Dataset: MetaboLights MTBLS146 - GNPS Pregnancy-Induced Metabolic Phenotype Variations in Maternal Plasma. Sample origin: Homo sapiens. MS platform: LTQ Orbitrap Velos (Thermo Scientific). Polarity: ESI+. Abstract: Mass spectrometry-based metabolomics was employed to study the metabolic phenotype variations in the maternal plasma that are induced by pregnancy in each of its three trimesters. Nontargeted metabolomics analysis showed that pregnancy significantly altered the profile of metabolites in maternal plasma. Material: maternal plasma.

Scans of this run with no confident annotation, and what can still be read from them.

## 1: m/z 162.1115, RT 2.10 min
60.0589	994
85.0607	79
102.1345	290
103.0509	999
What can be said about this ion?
Ion formula probably C7H16NO3+. This scan alone may not settle the call. Some main peaks are unassigned, so the spectrum may be mixed.

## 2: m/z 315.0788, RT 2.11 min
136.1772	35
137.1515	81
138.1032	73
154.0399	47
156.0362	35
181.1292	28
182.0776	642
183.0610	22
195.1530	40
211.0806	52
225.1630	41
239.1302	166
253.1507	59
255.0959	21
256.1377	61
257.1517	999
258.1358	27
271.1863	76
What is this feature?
Ion formula probably C10H16N2NaO8+. This scan alone may not settle the call. Some main peaks are unassigned, so the spectrum may be mixed.

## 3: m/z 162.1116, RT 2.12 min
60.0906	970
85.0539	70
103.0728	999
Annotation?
Ion formula probably C7H16NO3+. This scan alone may not settle the call. Some main peaks are unassigned, so the spectrum may be mixed.

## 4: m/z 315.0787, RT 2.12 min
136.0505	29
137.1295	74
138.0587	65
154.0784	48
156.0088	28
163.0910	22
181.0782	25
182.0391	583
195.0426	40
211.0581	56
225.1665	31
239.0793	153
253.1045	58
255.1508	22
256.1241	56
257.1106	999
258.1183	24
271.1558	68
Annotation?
Ion formula probably C10H16N2NaO8+. Some main peaks are unassigned, so the spectrum may be mixed.

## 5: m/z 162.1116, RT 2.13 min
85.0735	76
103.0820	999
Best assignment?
Ion formula probably C7H16NO3+. This scan alone may not settle the call. Some main peaks are unassigned, so the spectrum may be mixed.

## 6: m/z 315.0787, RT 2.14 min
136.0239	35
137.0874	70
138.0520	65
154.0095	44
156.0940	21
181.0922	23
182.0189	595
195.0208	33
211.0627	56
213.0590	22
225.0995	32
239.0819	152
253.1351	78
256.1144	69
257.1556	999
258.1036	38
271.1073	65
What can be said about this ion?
Ion formula probably C10H16N2NaO8+. This scan alone may not settle the call. Some main peaks are unassigned, so the spectrum may be mixed.

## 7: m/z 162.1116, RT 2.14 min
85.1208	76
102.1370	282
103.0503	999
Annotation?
Ion formula probably C7H16NO3+. This scan alone may not settle the call. Some main peaks are unassigned, so the spectrum may be mixed.

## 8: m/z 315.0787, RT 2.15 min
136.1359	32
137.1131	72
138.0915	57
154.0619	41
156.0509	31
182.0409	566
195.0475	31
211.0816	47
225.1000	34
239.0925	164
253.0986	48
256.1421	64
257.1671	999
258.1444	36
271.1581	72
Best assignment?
Ion formula probably C10H16N2NaO8+. This scan alone may not settle the call. Some main peaks are unassigned, so the spectrum may be mixed.

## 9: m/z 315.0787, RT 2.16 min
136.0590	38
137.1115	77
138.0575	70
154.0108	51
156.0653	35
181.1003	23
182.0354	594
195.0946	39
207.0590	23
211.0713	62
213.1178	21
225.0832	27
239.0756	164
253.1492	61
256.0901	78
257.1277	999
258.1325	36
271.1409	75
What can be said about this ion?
Ion formula probably C10H16N2NaO8+. This scan alone may not settle the call. Some main peaks are unassigned, so the spectrum may be mixed.

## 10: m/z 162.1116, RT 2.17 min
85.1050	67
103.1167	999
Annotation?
Ion formula probably C7H16NO3+. This scan alone may not settle the call. Some main peaks are unassigned, so the spectrum may be mixed.

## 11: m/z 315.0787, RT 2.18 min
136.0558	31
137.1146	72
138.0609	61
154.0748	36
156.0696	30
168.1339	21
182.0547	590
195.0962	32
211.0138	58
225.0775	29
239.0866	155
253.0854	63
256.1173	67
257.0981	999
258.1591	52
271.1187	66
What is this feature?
Ion formula probably C10H16N2NaO8+. This scan alone may not settle the call. Some main peaks are unassigned, so the spectrum may be mixed.

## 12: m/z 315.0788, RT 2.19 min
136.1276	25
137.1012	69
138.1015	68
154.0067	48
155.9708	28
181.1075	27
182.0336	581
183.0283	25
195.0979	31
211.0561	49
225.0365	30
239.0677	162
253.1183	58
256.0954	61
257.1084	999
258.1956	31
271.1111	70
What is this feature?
Ion formula probably C10H16N2NaO8+. This scan alone may not settle the call. Some main peaks are unassigned, so the spectrum may be mixed.

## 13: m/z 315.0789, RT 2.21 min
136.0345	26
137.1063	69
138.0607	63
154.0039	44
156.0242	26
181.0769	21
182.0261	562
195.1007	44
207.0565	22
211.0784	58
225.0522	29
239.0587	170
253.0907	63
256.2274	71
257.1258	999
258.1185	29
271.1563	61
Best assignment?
Composition C10H16N2NaO8+; not identified further. This scan alone may not settle the call. Some main peaks are unassigned, so the spectrum may be mixed.

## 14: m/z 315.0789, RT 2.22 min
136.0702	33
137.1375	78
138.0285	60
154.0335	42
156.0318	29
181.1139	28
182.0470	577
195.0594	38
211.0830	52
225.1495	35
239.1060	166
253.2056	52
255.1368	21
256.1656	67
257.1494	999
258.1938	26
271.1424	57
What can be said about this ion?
Ion formula probably C10H16N2NaO8+. This scan alone may not settle the call. Some main peaks are unassigned, so the spectrum may be mixed.

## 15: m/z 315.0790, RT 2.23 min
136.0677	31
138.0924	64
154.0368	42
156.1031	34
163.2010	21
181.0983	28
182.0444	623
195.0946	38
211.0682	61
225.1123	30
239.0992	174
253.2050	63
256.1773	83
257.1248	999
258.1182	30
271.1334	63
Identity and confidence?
Ion formula probably C10H16N2NaO8+. This scan alone may not settle the call. Some main peaks are unassigned, so the spectrum may be mixed.
